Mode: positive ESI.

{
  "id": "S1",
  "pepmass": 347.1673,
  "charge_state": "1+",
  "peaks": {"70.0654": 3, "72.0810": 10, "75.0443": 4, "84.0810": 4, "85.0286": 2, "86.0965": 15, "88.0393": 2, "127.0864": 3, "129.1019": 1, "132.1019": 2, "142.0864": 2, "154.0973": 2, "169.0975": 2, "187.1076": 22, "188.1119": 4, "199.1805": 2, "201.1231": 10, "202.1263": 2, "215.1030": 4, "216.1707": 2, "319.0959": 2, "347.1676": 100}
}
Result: Formula candidates: C12H23N6O6+ (score 0.11, explains 89%). Low-mass fragments fit 154.0973 C7H12N3O+, 142.0864 C7H12NO2+, 132.1019 C6H14NO2+, 88.0393 C3H6NO2+, 86.0965 C5H12N+, 85.0286 C4H5O2+, 84.0810 C5H10N+, 75.0443 C3H7O2+, 72.0810 C4H10N+, 70.0654 C4H8N+. Observed at 2.0 min.

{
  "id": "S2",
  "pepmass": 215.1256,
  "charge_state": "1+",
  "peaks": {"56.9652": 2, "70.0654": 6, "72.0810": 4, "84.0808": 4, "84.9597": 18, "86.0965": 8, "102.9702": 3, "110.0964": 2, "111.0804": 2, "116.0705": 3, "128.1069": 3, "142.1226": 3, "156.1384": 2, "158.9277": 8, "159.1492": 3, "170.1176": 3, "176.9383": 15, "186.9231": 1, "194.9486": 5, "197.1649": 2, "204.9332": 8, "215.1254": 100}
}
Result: Reads as inorganic or metal-containing ion. A better scan would help confirm this. Confidence 0.77. Observed at 2.0 min.

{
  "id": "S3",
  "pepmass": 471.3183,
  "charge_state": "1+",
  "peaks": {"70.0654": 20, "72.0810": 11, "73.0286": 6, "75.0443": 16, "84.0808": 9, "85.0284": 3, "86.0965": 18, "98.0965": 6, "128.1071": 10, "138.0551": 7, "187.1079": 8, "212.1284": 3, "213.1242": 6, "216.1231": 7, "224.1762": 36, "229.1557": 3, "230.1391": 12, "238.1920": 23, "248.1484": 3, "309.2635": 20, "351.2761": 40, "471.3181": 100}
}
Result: Low-mass fragments fit 138.0551 C7H8NO2+, 128.1071 C7H14NO+, 98.0965 C6H12N+, 86.0965 C5H12N+, 85.0284 C4H5O2+, 84.0808 C5H10N+, 75.0443 C3H7O2+, 73.0286 C3H5O2+, 72.0810 C4H10N+, 70.0654 C4H8N+. Observed at 2.0 min.

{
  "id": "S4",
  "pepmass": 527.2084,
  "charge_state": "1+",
  "peaks": {"70.0655": [14, "C4H8N+"], "72.0810": [4, "C4H10N+"], "75.0444": [5, "C3H7O2+"], "84.0445": [4, "C4H6NO+"], "84.0811": [3, "C5H10N+"], "85.0286": [5, "C4H5O2+"], "86.0966": [6, "C5H12N+"], "91.0388": [5, "C3H7O3+"], "122.8645": 3, "126.0553": [5, "C6H8NO2+"], "133.0856": 4, "138.0548": [23, "C7H8NO2+"], "144.0656": [3, "C6H10NO3+"], "186.0768": [4, "C8H12NO4+"], "189.0434": 3, "204.0871": [4, "C8H14NO5+"], "207.0537": 4, "233.0700": [5, "C15H9N2O+"], "277.0959": [7, "C17H13N2O2+"], "307.7585": 3, "365.1486": [18, "C18H23NO7+•"], "527.2094": [100, "C20H35N2O14+ precursor"]}
}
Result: Best ion formula, uncertain: C20H35N2O14+. A better scan would help confirm this. Confidence 0.70. Observed at 2.0 min.
Possible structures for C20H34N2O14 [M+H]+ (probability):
- CC(=O)NC1C(OC2C(CO)OC(C=O)C2O)OC(CO)C(OC2OC(CO)C(O)C(O)C2N)C1O (18%)
- CC(=O)NC1C(OC2C(CO)OC(OC3C(CO)OC(C=O)C3O)C(N)C2O)OC(CO)C(O)C1O (11%)
- other (71%)

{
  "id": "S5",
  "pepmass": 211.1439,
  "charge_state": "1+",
  "peaks": {"56.9652": 14, "70.0654": [9, "C4H8N+"], "72.0811": [9, "C4H10N+"], "74.9755": 8, "84.0809": [11, "C5H10N+"], "84.9597": 22, "86.0965": [30, "C5H12N+"], "95.0605": [6, "C5H7N2+"], "97.0759": [15, "C5H9N2+"], "111.0918": [8, "C6H11N2+"], "124.0758": [9, "C7H10NO+ (C4H9NO lost)"], "125.1073": [22, "C7H13N2+ (C4H6O2 lost)"], "139.0515": 10, "146.9963": 7, "149.0597": 6, "152.0708": [6, "C8H10NO2+ (C3H9N lost)"], "165.0072": 33, "175.9554": 17, "183.0174": 9, "184.9599": 8, "193.1335": [8, "C11H17N2O+ (H2O lost)"], "211.1445": [100, "C11H19N2O2+ precursor"]}
}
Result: Ion formula C11H19N2O2+; adduct and structure open. Confidence 0.95. Observed at 2.0 min.

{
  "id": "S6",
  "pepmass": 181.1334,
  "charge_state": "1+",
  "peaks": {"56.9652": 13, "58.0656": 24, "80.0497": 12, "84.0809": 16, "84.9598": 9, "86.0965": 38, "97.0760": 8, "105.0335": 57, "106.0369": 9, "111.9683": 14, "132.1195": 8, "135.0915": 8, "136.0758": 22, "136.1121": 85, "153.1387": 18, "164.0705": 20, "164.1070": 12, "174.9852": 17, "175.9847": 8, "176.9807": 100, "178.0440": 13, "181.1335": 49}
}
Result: Ion formula C10H17N2O+; adduct and structure open. Observed at 2.0 min.

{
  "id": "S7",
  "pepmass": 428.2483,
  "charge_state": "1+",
  "peaks": {"56.0500": [95, "C3H6N+"], "70.0655": [30, "C4H8N+"], "72.0810": [17, "C4H10N+"], "75.0443": [12, "C3H7O2+"], "84.0445": [7, "C4H6NO+"], "84.0809": [18, "C5H10N+"], "86.0964": [11, "C5H12N+"], "89.0597": [31, "C4H9O2+"], "100.0757": [6, "C5H10NO+"], "102.0548": [16, "C4H8NO2+"], "127.0866": [8, "C6H11N2O+"], "133.0861": 19, "146.0272": 10, "169.0971": [22, "C8H13N2O2+"], "169.1335": [10, "C9H17N2O+"], "201.0691": [10, "C16H9+"], "215.1391": [7, "C10H19N2O3+"], "229.1540": [7, "C11H21N2O3+"], "253.2021": [8, "C13H25N4O+"], "327.2013": [11, "C15H27N4O4+"], "382.2435": [8, "C18H32N5O4+ (CH2O2 lost)"], "428.2495": [100, "C19H34N5O6+ precursor"]}
}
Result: Likely formula C19H33N5O6 ([M+H]+, ion C19H34N5O6+). A better scan would help confirm this. Confidence 0.80. Observed at 2.0 min.
Possible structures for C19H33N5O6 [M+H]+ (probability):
- CC(C)C(NC(=O)C1CCCN1C(=O)C(NC(=O)C(N)CC(N)=O)C(C)C)C(=O)O (in silico) (6%)
- CC(N)C(=O)NC(C)C(=O)NC(C)C(=O)N1CCCC1C(=O)NC(C(=O)O)C(C)C (4%)
- other (90%)

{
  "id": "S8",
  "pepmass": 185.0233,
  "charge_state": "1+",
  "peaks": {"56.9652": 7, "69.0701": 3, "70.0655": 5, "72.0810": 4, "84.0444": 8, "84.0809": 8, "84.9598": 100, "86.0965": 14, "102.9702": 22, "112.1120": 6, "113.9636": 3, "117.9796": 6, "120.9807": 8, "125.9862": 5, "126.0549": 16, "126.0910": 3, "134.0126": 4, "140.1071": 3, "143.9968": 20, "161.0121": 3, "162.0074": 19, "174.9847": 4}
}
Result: Reads as calcium adduct ion (CaC5H9N2O3+). Confidence 0.68. Observed at 2.0 min.

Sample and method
Species: Homo sapiens
MS platform: Q Exactive
Study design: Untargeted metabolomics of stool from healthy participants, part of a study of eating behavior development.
Extract: ethanol-water (9:1)
Material: stool
Clinical group: healthy
Method: C18 RP-UHPLC, Q Exactive, positive mode
Data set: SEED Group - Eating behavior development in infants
